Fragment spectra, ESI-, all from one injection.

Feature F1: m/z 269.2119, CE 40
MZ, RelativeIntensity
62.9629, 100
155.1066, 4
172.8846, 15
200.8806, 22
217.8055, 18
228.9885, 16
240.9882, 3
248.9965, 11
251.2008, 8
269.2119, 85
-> The ion is C16H29O3-. A better scan would help confirm this. Much of the strong signal is not assigned to this ion. The spectrum may be mixed. RT = 7.2 min

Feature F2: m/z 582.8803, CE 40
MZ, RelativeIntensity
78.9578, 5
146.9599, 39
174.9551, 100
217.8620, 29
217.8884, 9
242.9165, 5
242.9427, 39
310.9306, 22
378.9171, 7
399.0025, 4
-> Likely inorganic or metal-containing ion. (p = 0.80). RT = 7.2 min

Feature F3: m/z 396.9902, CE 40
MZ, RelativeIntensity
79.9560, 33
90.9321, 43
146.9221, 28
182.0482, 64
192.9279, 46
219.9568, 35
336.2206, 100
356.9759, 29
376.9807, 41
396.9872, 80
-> Likely inorganic or metal-containing ion. (p = 0.80) The spectrum may be mixed. RT = 7.2 min

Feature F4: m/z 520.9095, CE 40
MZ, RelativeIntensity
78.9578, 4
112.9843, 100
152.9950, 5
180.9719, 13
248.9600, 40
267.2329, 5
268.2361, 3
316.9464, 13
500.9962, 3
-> Likely inorganic or metal-containing ion. (p = 0.80). RT = 7.2 min

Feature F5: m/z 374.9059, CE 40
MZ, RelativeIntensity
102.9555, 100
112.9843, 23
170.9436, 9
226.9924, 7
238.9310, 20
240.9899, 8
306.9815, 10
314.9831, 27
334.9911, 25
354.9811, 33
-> Likely inorganic or metal-containing ion. A better scan would help confirm this. (p = 0.78). RT = 7.2 min

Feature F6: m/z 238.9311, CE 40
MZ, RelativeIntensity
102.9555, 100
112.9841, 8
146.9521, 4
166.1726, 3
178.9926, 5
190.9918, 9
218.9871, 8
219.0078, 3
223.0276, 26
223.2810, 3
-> Reads as salt cluster ion (C3H3O6ClNa3-). (p = 0.93). RT = 7.2 min

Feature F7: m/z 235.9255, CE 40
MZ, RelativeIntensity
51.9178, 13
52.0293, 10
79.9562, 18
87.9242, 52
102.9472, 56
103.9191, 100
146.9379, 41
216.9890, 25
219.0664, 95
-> Likely inorganic or metal-containing ion. (p = 0.80). RT = 7.2 min

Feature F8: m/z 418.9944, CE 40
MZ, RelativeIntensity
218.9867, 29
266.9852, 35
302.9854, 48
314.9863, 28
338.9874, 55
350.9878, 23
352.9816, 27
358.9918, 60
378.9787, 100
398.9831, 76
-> Likely inorganic or metal-containing ion. (p = 0.65) The spectrum may be mixed. RT = 7.2 min

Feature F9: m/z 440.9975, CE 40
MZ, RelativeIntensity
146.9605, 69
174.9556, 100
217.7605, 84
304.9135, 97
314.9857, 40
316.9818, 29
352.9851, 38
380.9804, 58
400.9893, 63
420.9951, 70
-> Likely inorganic or metal-containing ion. (p = 0.80) The spectrum may be mixed. RT = 7.2 min

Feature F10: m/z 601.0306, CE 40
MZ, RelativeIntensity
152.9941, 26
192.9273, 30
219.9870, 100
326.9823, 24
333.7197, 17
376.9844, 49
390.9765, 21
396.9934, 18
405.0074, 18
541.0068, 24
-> Likely inorganic or metal-containing ion. (p = 0.65). RT = 7.2 min

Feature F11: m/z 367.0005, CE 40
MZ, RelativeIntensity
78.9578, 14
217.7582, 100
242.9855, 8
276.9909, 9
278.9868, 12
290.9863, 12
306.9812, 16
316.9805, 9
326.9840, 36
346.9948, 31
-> Likely inorganic or metal-containing ion. (p = 0.65) The spectrum may be mixed. RT = 7.2 min

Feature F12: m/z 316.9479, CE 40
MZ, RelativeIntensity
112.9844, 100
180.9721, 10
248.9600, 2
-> Reads as salt cluster ion (C5HO6F6Na2-). (p = 0.95). RT = 7.2 min

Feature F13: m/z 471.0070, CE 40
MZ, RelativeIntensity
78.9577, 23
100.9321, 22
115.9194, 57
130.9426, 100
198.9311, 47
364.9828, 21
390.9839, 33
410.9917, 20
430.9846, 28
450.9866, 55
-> Likely inorganic or metal-containing ion. (p = 0.80) The spectrum may be mixed. RT = 7.2 min

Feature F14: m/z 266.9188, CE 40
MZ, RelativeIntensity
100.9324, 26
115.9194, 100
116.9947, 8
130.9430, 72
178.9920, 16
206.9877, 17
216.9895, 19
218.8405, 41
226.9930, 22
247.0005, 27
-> Likely metal adduct ion. (p = 0.61) The spectrum may be mixed. RT = 7.2 min

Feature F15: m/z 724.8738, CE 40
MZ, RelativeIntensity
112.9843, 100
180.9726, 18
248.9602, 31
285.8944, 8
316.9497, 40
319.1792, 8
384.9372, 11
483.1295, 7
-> Reads as salt cluster ion (C11H7O18F6Na8-). (p = 0.87). RT = 7.2 min

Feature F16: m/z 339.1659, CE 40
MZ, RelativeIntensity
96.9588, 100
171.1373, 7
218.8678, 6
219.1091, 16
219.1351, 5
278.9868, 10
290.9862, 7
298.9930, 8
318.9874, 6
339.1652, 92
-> C15H31O4S2-; most likely C15H32O4S2 as [M-H]-. No structure assigned. (p = 0.77) The spectrum may be mixed. RT = 7.2 min.
Peaks: 96.9588 HO4S- | 171.1373 C10H19O2- (C5H12O2S2 lost) | 339.1652 C15H31O4S2- precursor
Candidates for C15H32O4S2 [M-H]-, with the chance of each: 0.19 CCCCCCCCCCCCSCCCOS(=O)(=O)O (in silico) | 0.81 other

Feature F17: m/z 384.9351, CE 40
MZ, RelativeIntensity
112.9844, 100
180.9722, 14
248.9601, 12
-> Reads as salt cluster ion (C6O6F9Na2-). (p = 0.96). RT = 7.2 min

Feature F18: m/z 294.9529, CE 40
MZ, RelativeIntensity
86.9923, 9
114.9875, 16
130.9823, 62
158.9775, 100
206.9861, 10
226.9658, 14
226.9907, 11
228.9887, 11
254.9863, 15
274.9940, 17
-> Likely inorganic or metal-containing ion. (p = 0.80) The spectrum may be mixed. RT = 7.2 min

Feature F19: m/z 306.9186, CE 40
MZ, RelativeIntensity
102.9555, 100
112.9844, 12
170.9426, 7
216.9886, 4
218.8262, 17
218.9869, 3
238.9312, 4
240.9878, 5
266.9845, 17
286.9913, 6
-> Likely inorganic or metal-containing ion. (p = 0.80). RT = 7.2 min

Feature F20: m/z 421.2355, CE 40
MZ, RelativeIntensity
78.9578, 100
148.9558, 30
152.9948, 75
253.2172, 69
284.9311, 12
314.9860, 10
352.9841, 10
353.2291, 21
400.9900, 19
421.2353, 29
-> Probably LPA 17:1, C20H39O7P, as [M-H]-. (p = 0.78) The spectrum may be mixed. RT = 7.2 min.
Peaks: 78.9578 O3P- | 152.9948 C3H6O5P- | 253.2172 C16H29O2- (C4H9O5P lost) | 421.2353 C20H38O7P- precursor

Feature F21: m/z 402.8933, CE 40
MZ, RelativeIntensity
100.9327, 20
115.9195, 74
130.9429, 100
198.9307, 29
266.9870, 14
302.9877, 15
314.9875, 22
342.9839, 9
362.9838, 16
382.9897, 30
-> Likely inorganic or metal-containing ion. (p = 0.80) The spectrum may be mixed. RT = 7.2 min

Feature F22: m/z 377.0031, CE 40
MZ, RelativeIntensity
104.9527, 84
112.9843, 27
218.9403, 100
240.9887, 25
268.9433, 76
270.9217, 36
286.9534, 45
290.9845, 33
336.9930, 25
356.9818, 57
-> Likely inorganic or metal-containing ion. (p = 0.80) The spectrum may be mixed. RT = 7.2 min

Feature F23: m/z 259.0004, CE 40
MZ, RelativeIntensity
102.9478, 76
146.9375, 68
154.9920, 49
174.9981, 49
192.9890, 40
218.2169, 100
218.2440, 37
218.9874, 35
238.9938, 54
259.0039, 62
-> Reads as copper adduct ion (CuC6H11N3O3Na-). (p = 0.67) The spectrum may be mixed. RT = 7.2 min

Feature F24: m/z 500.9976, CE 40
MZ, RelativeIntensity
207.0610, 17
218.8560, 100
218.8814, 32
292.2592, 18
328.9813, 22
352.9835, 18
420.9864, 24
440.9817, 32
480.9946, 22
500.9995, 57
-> Likely inorganic or metal-containing ion. (p = 0.65) The spectrum may be mixed. RT = 7.2 min

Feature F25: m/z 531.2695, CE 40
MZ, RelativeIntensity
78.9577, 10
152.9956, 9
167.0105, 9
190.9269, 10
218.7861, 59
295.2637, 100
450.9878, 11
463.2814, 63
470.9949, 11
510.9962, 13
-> Ion formula probably C24H45NaO9P-. This ion alone may not settle the call. (p = 0.82) The spectrum may be mixed. RT = 7.2 min.
Peaks: 78.9577 O3P- | 295.2637 C19H35O2-

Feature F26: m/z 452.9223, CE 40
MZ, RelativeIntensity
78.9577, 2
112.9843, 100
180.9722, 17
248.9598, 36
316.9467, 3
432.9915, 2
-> Likely inorganic or metal-containing ion. (p = 0.80). RT = 7.3 min

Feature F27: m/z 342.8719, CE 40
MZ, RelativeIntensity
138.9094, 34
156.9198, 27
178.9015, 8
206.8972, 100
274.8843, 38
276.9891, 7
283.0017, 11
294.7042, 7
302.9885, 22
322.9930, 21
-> Likely inorganic or metal-containing ion. (p = 0.80) The spectrum may be mixed. RT = 7.3 min

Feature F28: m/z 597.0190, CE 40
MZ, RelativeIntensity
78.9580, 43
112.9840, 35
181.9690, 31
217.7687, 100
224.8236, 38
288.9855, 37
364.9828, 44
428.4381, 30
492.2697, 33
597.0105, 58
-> Likely inorganic or metal-containing ion. (p = 0.65). RT = 7.3 min

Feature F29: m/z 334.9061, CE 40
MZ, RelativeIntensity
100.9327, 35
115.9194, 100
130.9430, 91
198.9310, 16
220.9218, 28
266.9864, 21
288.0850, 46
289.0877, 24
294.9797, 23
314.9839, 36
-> Likely inorganic or metal-containing ion. A better scan would help confirm this. (p = 0.78) The spectrum may be mixed. RT = 7.3 min

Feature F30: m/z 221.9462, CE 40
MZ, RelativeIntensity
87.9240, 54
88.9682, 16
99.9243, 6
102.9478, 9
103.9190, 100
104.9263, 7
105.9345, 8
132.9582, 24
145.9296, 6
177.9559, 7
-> Likely inorganic or metal-containing ion. (p = 0.80). RT = 7.3 min

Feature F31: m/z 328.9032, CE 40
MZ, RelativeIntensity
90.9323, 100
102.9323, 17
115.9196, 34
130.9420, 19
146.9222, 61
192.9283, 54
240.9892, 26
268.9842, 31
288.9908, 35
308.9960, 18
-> Likely inorganic or metal-containing ion. (p = 0.80). RT = 7.3 min

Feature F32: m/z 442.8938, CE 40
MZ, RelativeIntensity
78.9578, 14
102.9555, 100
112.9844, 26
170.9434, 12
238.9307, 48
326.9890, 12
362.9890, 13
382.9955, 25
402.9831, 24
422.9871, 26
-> Likely inorganic or metal-containing ion. (p = 0.80) The spectrum may be mixed. RT = 7.3 min

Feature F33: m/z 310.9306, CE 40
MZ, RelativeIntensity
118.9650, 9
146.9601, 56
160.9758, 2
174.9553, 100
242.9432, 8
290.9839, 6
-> Likely inorganic or metal-containing ion. (p = 0.80). RT = 7.3 min

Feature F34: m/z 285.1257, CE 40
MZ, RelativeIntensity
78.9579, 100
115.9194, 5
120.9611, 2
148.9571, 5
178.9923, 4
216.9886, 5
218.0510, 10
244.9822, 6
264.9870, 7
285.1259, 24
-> C14H22O4P-; most likely C14H23O4P as [M-H]-. No structure assigned. (p = 0.75). RT = 7.3 min.
Peaks: 78.9579 O3P- | 285.1259 C14H22O4P- precursor
Candidates for C14H23O4P [M-H]-, with the chance of each: 0.09 (4-octylphenyl) dihydrogen phosphate, CCCCCCCCc1ccc(OP(=O)(O)O)cc1 | 0.07 (2,4-ditert-butylphenyl) dihydrogen phosphate, CC(C)(C)c1ccc(OP(=O)(O)O)c(C(C)(C)C)c1 | 0.84 other

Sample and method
Species: Edwardsiella tarda
MS platform: Agilent 6470A
This injection: material: Bacterial cells; time: 5 h; strain: ATCC 15947; treatment: exogenous L-arginine; medium: M9 minimal medium; chromatography: Normal phase; Agilent ZORBAX Eclipse Plus C18 (100 x 2.1 mm, 3.5 µm)
Project: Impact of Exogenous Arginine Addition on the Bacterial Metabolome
